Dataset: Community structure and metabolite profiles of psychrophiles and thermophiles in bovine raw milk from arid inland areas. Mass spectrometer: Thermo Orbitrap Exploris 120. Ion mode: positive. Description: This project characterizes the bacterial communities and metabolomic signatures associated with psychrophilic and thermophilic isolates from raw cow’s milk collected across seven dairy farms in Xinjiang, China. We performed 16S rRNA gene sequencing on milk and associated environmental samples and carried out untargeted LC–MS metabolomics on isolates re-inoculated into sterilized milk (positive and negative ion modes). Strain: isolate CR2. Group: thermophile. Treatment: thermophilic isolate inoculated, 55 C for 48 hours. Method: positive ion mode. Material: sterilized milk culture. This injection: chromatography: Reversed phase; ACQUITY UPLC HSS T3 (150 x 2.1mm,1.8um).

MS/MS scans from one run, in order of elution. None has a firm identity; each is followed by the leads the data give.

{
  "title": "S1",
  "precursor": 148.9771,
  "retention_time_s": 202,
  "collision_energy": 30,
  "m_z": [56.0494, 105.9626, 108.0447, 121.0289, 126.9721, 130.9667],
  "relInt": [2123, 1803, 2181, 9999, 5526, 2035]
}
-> Likely iron adduct ion: FeC3H6N2Na+. A better scan would help confirm this. The spectrum may be mixed.

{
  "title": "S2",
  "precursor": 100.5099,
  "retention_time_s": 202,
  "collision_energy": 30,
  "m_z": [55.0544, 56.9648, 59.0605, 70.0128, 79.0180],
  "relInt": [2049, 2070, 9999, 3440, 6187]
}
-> No annotation.

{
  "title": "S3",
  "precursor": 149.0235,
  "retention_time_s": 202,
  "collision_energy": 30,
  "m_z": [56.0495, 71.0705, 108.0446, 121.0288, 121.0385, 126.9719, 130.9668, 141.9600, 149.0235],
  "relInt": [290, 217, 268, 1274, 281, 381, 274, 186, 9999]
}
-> Ion formula probably C8H5O3+. Possibly formed in the source.

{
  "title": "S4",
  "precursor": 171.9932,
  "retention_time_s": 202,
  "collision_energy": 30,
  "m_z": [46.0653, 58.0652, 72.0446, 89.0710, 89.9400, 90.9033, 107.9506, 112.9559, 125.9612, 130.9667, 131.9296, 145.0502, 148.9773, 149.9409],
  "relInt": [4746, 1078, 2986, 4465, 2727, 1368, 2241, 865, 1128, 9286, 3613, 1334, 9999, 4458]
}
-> Reads as inorganic or metal-containing ion.

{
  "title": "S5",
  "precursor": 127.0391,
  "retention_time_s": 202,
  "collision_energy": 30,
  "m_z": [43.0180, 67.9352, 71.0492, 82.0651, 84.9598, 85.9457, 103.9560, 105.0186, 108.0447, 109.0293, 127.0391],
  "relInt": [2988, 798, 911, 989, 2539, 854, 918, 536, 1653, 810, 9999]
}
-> Composition C6H7O3+; not identified further.

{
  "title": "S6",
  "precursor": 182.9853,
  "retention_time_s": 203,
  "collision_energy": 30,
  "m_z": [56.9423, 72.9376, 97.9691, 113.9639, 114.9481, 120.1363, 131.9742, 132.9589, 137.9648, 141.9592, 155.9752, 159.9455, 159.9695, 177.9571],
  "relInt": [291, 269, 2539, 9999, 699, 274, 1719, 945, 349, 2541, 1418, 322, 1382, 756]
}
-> Reads as inorganic or metal-containing ion.

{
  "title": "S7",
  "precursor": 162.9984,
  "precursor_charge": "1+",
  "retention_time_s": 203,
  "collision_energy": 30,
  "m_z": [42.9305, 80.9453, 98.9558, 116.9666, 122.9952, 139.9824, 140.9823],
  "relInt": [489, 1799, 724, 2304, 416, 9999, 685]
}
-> Reads as inorganic or metal-containing ion.

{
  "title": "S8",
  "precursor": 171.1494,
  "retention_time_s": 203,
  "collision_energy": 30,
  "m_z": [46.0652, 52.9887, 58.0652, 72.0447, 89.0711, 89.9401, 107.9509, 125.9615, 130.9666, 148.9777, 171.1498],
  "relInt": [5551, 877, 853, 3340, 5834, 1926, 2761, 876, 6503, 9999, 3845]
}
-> Ion formula probably C9H19N2O+. Much of the strong signal is not assigned to this ion.

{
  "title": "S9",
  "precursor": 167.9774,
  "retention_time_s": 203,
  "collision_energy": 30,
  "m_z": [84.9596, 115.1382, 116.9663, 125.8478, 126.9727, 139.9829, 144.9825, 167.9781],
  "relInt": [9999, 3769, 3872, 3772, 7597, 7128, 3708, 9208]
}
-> Reads as inorganic or metal-containing ion.

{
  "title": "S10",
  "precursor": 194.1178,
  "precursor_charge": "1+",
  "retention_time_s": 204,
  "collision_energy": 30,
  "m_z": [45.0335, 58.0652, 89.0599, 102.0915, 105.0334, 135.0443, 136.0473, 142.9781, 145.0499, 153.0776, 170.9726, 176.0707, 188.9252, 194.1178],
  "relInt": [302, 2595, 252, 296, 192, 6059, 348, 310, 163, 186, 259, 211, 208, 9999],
  "label": ["C2H5O+", "C3H8N+", "", "C5H12NO+ loss of C6H4O", "", "C8H7O2+ loss of C3H9N", "", "", "", "", "", "", "", "precursor"]
}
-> [M]+ of C11H16NO2; best candidate, uncertain: (4-carboxyphenyl)methyl-trimethylazanium, C[N+](C)(C)Cc1ccc(C(=O)O)cc1.
Candidates for C11H16NO2 [M]+, with the chance of each: (4-carboxyphenyl)methyl-trimethylazanium, C[N+](C)(C)Cc1ccc(C(=O)O)cc1 55%; (3-carboxyphenyl)methyl-trimethylazanium, C[N+](C)(C)Cc1cccc(C(=O)O)c1 6%; something else 39%

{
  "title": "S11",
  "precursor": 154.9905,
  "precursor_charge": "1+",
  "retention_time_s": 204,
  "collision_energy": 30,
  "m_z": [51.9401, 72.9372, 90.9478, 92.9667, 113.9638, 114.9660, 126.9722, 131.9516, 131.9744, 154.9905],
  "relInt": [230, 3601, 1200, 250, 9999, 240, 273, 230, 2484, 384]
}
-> Reads as inorganic or metal-containing ion.

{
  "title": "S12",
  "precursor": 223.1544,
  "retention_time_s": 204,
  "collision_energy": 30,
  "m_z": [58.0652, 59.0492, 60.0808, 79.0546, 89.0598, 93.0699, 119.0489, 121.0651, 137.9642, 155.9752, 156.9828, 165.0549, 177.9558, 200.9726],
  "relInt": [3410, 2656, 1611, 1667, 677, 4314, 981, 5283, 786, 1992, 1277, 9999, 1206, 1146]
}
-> Ion formula probably C10H23O5+. Much of the strong signal is not assigned to this ion.

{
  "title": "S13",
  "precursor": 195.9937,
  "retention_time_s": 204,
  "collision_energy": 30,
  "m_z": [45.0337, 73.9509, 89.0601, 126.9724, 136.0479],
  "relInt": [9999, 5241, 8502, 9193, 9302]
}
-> Reads as inorganic or metal-containing ion. A better scan would help confirm this.

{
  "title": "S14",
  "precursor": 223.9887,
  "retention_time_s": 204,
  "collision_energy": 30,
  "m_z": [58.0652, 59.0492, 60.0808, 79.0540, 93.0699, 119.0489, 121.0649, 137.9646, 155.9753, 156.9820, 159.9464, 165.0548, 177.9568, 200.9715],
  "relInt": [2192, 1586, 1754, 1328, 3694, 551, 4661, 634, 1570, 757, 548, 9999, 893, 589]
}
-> Not annotated. The spectrum may be mixed.

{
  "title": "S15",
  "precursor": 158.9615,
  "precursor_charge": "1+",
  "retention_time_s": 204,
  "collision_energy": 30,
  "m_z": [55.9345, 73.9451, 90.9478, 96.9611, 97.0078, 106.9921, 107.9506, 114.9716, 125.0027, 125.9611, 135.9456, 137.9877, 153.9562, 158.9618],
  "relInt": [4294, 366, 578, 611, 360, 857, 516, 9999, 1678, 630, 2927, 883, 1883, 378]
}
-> Reads as inorganic or metal-containing ion.

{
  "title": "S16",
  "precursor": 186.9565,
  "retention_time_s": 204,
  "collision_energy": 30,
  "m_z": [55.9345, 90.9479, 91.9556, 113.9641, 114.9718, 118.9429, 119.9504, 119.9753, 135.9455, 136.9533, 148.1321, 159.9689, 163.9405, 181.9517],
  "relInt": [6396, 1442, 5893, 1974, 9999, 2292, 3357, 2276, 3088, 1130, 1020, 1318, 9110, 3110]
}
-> Reads as inorganic or metal-containing ion.

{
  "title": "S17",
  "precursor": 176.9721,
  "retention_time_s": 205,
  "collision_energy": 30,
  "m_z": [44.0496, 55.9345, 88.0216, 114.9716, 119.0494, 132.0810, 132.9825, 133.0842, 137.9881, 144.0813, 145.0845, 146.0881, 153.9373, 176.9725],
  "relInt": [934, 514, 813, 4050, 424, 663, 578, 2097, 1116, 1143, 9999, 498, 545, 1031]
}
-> Reads as inorganic or metal-containing ion. A better scan would help confirm this.

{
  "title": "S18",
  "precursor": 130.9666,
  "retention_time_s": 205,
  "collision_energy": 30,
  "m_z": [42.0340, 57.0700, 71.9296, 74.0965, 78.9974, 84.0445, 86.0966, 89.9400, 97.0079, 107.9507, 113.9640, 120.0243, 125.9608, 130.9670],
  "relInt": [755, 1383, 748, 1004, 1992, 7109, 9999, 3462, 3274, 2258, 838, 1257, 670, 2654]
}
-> Unknown.

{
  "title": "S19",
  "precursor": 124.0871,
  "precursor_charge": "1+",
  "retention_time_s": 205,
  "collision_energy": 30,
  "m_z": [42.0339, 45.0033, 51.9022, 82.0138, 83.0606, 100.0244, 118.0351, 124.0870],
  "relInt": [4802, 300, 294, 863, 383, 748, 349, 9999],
  "label": ["C2H4N+ loss of C4H6N2", "", "", "", "C4H7N2+ loss of C2H3N", "", "", "precursor"]
}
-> Ion C6H10N3+, likely [M+H]+ of C6H9N3; structure open. A better scan would help confirm this.
Candidates for C6H9N3 [M+H]+, with the chance of each: 3,3'-Iminobispropanenitrile, N#CCCNCCC#N 43%; 2-amino-4,6-dimethylpyrimidine, Cc1cc(C)nc(N)n1 3%; something else 54%

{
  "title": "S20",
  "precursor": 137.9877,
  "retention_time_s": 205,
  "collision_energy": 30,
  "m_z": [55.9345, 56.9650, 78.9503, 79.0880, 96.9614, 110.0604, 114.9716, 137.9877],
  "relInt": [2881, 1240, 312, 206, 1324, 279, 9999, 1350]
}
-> Reads as inorganic or metal-containing ion.

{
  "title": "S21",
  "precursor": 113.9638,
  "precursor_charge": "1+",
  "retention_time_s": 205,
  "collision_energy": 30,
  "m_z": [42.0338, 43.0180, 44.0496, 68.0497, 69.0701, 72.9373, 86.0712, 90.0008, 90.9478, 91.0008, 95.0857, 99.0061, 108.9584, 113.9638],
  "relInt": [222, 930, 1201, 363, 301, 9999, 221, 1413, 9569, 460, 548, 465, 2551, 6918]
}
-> Likely iron adduct ion: FeC2H4NO+.

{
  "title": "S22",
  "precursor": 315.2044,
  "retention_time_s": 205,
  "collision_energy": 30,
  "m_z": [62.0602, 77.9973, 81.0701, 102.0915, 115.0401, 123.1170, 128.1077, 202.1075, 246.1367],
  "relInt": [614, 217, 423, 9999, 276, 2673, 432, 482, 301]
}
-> By mass alone: 123.1170 C9H15+, 102.0915 C5H12NO+, 62.0602 C2H8NO+.

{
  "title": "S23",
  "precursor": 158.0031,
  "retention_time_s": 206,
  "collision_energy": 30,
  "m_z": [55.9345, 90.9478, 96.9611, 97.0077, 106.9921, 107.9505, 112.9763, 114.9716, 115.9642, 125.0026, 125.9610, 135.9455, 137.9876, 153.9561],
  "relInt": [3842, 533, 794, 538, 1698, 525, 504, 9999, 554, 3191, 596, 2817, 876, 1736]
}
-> Reads as inorganic or metal-containing ion.

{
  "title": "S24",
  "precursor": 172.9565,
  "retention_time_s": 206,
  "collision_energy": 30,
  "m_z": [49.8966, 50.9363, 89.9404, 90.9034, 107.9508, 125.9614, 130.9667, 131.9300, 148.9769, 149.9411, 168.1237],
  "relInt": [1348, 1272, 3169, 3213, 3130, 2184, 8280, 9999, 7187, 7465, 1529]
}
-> Reads as inorganic or metal-containing ion. The spectrum may be mixed.

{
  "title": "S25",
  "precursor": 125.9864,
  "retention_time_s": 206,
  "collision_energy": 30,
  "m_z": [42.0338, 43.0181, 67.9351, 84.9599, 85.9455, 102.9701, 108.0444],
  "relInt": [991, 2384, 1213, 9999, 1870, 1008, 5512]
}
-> Reads as inorganic or metal-containing ion.

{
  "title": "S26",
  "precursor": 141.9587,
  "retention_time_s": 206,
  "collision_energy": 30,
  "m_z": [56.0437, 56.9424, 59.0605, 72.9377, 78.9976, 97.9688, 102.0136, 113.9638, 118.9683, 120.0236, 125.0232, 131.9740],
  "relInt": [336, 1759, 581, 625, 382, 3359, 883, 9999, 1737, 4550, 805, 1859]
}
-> Reads as inorganic or metal-containing ion.

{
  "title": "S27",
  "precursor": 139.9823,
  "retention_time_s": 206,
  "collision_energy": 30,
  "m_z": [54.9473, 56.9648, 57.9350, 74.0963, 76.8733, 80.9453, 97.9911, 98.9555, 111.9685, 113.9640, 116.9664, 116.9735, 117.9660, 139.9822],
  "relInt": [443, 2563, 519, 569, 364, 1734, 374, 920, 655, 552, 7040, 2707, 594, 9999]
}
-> Reads as inorganic or metal-containing ion.

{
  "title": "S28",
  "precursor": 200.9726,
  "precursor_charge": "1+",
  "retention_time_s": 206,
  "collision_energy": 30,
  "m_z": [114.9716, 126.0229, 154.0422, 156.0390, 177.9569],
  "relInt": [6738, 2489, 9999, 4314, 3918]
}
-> Reads as inorganic or metal-containing ion. A better scan would help confirm this.

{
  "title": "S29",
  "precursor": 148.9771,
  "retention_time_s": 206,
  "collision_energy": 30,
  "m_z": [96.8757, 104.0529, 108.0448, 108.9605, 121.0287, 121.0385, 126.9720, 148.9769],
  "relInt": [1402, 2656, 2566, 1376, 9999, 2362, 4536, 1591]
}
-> Likely iron adduct ion: FeC3H6N2Na+. A better scan would help confirm this. The spectrum may be mixed.
